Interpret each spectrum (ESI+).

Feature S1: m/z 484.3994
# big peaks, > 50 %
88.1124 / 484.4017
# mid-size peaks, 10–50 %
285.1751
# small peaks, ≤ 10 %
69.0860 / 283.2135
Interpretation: Tentative composition C28H54NO5+. This scan alone may not settle the call. (p = 0.74). RT 100 s.

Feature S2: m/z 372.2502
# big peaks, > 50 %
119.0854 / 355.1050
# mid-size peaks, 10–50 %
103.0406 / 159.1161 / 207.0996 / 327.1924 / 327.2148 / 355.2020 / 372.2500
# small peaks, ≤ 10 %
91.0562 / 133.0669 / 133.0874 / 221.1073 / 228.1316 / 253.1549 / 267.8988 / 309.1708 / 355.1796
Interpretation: Precursor loses C2H7N to 327.1924. Tentative composition C23H34NO3+. This scan alone may not settle the call. RT 97 s.

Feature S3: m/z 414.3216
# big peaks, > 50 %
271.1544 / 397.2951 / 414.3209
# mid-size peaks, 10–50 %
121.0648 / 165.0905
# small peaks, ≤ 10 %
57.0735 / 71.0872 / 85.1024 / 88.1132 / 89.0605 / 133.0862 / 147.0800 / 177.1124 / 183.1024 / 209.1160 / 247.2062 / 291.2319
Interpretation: Precursor loses NH3 to 397.2951. Peaks explained: 397.2951 C23H41O5+, 271.1544 C14H23O5+, 121.0648 C8H9O+. C23H44NO5+; most likely C23H40O5 as [M+NH4]+. No structure assigned. (p = 0.95). RT 97 s.
Candidates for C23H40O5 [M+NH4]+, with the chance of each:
CCCCCCC(C)(C)c1ccc(OCCOCCOCCOCCO)cc1 0.30
other 0.70

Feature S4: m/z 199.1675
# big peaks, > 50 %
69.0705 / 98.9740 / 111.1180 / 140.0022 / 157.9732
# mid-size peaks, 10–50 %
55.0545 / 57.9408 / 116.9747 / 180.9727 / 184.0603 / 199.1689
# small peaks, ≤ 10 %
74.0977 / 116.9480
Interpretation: Tentative composition C12H23O2+. The call may need more than this one scan. Much of the strong signal is not assigned to this ion. RT 102 s.

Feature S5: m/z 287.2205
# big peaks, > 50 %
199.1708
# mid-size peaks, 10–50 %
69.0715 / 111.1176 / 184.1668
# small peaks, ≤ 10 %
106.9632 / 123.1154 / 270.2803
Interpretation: The ion is C16H31O4+. This scan alone may not settle the call. RT 102 s.

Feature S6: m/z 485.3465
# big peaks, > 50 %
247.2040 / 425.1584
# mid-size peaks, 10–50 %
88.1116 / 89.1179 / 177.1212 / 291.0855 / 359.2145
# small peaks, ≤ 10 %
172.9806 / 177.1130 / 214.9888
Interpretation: Tentative composition C27H49O7+. This scan alone may not settle the call. RT 98 s.

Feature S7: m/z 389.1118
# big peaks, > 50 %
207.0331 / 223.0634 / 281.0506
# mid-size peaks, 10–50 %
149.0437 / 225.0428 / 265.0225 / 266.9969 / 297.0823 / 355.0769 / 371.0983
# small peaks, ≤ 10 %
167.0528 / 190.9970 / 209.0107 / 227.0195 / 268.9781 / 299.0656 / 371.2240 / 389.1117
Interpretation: Reads as siloxane background ion. (p = 0.95). RT 89 s.

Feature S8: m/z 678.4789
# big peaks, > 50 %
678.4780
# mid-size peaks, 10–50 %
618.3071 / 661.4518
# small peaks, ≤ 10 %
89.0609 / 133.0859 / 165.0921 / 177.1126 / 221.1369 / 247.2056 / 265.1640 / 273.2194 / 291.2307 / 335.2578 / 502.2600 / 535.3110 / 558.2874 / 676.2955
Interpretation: Precursor loses NH3 to 661.4518. Tentatively CCCCCCCCCc1ccc(OCCOCCOCCOCCOCCOCCOCCOCCOCCOCCO)cc1 or a related isomer (C35H64O11, [M+NH4]+). (p = 0.52). RT 83 s.
Candidates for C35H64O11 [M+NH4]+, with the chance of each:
CCCCCCCCCc1ccc(OCCOCCOCCOCCOCCOCCOCCOCCOCCOCCO)cc1 0.39
CCCCCCC(C)(C)c1ccc(OCCOCCOCCOCCOCCOCCOCCOCCOCCOCCO)cc1 0.07
CC(C)CCCCCCc1ccc(OCCOCCOCCOCCOCCOCCOCCOCCOCCOCCO)cc1 0.06
CC(C)C(C)CC(C)(C)c1ccc(OCCOCCOCCOCCOCCOCCOCCOCCOCCOCCO)cc1 0.05
CCC(C)CCC(CC)c1ccc(OCCOCCOCCOCCOCCOCCOCCOCCOCCOCCO)cc1 0.05
other 0.38

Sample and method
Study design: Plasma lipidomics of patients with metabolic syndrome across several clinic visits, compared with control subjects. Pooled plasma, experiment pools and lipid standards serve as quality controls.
Run type: pooled QC
Study: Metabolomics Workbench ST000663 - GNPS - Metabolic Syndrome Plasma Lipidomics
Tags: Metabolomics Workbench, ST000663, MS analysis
